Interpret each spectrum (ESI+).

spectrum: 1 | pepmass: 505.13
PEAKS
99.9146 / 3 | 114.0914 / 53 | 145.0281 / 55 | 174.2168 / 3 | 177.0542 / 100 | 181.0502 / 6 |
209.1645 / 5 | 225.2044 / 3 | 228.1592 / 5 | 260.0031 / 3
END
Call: By mass alone: 114.0914 C6H12NO+. Eluted at 2.8 min.

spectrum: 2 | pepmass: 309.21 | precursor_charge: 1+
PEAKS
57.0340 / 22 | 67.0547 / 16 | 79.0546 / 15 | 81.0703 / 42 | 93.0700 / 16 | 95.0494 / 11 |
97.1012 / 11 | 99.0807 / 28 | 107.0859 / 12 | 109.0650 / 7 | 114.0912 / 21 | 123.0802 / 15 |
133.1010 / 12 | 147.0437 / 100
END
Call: By mass alone: 109.0650 C7H9O+, 107.0859 C8H11+, 99.0807 C6H11O+, 97.1012 C7H13+, 95.0494 C6H7O+, 93.0700 C7H9+, 81.0703 C6H9+, 79.0546 C6H7+, 67.0547 C5H7+, 57.0340 C3H5O+. Eluted at 2.8 min.

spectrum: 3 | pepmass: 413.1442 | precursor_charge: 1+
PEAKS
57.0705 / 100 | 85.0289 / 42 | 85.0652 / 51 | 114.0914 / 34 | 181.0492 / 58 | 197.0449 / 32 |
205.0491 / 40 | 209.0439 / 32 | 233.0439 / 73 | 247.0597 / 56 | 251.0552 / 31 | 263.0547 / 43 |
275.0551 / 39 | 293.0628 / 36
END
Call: By mass alone: 114.0914 C6H12NO+, 85.0652 C5H9O+, 85.0289 C4H5O2+, 57.0705 C4H9+. Eluted at 3.0 min.

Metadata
Species: Euphorbiaceae
Mass spectrometer: Q-Exactive Plus
Preparation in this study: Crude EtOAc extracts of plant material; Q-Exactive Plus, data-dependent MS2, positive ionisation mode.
Extract: ethyl acetate
Material: plant crude extract
Setting: New Caledonia
Method: Q-Exactive Plus, ddMS2, positive mode
Dataset: New Caledonian Euphorbiaceae part1
